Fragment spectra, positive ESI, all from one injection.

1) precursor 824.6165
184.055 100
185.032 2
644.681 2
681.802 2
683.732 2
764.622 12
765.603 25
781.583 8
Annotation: Ion formula probably C47H87NO8P+. This scan alone may not settle the call. Some main peaks are unassigned, so the spectrum may be mixed. Observed at 21.5 min.

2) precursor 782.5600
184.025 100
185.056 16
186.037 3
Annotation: A weak lead: PC 36:5, C44H79NO8P, [M]+. What was isolated is the M+2 isotope of that ion. Observed at 16.1 min.

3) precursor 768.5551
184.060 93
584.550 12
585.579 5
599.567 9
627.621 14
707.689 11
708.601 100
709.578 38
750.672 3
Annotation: Ion formula probably C43H79NO8P+. This scan alone may not settle the call. Observed at 17.8 min.

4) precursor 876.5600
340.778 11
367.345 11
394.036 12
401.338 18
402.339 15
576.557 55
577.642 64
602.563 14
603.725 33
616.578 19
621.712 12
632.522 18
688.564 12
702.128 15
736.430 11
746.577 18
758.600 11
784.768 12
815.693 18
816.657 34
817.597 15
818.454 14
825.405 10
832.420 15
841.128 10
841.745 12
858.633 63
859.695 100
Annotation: Ion formula probably C45H83NO13P+. Observed at 14.9 min.

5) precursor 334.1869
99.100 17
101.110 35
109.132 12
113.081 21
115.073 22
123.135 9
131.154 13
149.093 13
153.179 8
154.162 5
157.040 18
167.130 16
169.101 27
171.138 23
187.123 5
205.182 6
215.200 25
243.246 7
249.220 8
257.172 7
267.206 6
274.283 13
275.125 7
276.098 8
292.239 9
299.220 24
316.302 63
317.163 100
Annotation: Fragments with one fitting formula: 131.154 C7H19N2+. No confident formula. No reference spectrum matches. Observed at 14.6 min.

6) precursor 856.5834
146.982 32 C2H5NaO4P+
469.271 2
513.240 4
651.537 19 C43H71O4+
673.519 100
674.532 2
797.513 15 C45H75NaO8P+ (C3H9N lost)
856.585 3 precursor
Annotation: A weak lead: PC 40:6, C48H84NO8P, [M+Na]+. Observed at 20.2 min.

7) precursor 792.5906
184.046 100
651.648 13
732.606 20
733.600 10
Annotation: Ion formula probably C46H83NO7P+. Observed at 19.4 min.

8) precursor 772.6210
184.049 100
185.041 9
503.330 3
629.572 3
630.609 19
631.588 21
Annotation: Ion formula probably C44H87NO7P+. This scan alone may not settle the call. Observed at 21.7 min.

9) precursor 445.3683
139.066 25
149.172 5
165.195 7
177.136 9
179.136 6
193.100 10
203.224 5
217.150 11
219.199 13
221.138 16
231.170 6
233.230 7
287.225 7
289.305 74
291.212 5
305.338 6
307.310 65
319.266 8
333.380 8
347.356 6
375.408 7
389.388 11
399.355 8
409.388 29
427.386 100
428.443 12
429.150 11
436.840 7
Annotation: Ion formula probably C29H49O3+. This scan alone may not settle the call. Some main peaks are unassigned, so the spectrum may be mixed. Observed at 14.5 min.

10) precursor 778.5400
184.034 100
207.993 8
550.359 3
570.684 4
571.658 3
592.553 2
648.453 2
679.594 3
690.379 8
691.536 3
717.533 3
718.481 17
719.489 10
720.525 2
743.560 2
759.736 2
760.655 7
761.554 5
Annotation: Ion formula probably C44H77NO8P+. This scan alone may not settle the call. Observed at 16.2 min.

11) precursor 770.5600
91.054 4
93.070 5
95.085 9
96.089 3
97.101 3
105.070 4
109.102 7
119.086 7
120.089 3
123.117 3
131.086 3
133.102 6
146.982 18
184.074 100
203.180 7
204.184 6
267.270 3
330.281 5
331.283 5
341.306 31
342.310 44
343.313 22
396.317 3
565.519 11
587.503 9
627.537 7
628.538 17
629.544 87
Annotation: Fragments with one fitting formula: 133.102 C10H13+, 119.086 C9H11+, 109.102 C8H13+, 95.085 C7H11+. No confident formula. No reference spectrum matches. Observed at 21.1 min.

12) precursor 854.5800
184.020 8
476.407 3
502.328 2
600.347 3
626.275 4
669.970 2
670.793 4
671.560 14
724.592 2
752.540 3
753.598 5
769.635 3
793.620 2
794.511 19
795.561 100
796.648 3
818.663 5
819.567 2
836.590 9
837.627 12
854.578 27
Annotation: Ion formula probably C43H85NO13P+. Another ion of the same compound would help confirm this. Observed at 16.7 min.

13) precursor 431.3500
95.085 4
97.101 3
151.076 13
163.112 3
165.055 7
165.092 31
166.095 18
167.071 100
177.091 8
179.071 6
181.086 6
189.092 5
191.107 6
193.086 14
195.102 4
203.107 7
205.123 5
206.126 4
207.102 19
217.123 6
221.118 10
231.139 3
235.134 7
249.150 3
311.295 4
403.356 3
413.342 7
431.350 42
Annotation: Formula candidates: C23H47N2O5+ 0.78; C26H48NaO3+ 0.11. Top candidate: [M+H]+ of C23H46N2O5. If C23H47N2O5+: peaks explained: 235.134 C14H19O3+, 221.118 C13H17O3+, 217.123 C14H17O2+, 207.102 C12H15O3+, 205.123 C13H17O2+, 203.107 C13H15O2+, 193.086 C11H13O3+, 191.107 C12H15O2+, 189.092 C12H13O2+, 181.086 C10H13O3+, 179.071 C10H11O3+, 177.091 C11H13O2+, 167.071 C9H11O3+, 165.092 C10H13O2+, 165.055 C9H9O3+, 151.076 C9H11O2+, 95.085 C7H11+. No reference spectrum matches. Observed at 15.8 min.

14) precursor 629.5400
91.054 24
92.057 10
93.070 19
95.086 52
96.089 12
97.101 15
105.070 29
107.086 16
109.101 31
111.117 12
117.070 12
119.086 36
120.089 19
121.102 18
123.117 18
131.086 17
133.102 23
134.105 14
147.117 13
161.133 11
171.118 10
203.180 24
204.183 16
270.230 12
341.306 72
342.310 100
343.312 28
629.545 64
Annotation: Fragments with one fitting formula: 171.118 C13H15+, 161.133 C12H17+, 147.117 C11H15+, 133.102 C10H13+, 131.086 C10H11+, 123.117 C9H15+, 121.102 C9H13+, 119.086 C9H11+, 117.070 C9H9+, 111.117 C8H15+, 109.101 C8H13+, 107.086 C8H11+, 105.070 C8H9+, 97.101 C7H13+, 95.086 C7H11+, 93.070 C7H9+, 91.054 C7H7+. No confident formula. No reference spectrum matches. Observed at 17.1 min.

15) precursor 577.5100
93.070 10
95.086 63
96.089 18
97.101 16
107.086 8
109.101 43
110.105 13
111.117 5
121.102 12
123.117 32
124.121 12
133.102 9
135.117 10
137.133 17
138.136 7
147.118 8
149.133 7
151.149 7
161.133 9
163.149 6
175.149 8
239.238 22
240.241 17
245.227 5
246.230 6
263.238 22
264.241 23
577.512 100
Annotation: Fragments with one fitting formula: 163.149 C12H19+, 161.133 C12H17+, 151.149 C11H19+, 149.133 C11H17+, 147.118 C11H15+, 137.133 C10H17+, 135.117 C10H15+, 133.102 C10H13+, 123.117 C9H15+, 121.102 C9H13+, 111.117 C8H15+, 109.101 C8H13+, 107.086 C8H11+, 97.101 C7H13+, 95.086 C7H11+, 93.070 C7H9+. Formula candidates: C39H65N2O+ 0.15. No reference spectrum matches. Observed at 15.2 min.

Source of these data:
Source: Homo sapiens
Instrument: LTQ Velos ETD
Material: blood plasma
Clinical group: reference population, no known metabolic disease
Method: LC-MS/MS lipidomics positive mode
Title: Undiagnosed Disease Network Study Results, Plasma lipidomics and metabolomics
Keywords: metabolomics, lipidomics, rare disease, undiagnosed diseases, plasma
